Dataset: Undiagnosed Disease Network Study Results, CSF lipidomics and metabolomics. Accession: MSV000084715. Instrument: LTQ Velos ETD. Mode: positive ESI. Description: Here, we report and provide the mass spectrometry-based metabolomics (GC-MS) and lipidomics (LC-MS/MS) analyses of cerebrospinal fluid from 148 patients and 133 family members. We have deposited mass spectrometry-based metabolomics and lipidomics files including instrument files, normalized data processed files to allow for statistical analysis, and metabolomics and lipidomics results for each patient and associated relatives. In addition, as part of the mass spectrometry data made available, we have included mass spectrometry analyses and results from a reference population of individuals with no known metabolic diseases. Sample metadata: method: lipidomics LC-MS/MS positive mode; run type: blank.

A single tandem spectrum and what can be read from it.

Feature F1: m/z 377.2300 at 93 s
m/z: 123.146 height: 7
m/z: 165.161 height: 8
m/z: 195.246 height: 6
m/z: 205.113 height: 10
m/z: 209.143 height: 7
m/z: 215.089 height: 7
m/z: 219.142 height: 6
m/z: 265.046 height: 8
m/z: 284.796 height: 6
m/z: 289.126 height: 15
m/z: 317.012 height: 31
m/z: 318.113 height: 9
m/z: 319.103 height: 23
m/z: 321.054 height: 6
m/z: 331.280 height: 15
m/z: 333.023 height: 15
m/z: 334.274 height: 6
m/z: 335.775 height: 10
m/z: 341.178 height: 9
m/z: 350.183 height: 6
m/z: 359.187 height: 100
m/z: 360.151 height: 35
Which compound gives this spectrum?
Tentative composition C20H34NaO5+. This spectrum alone may not be enough to confirm it. Much of the strong signal is not assigned to this ion.
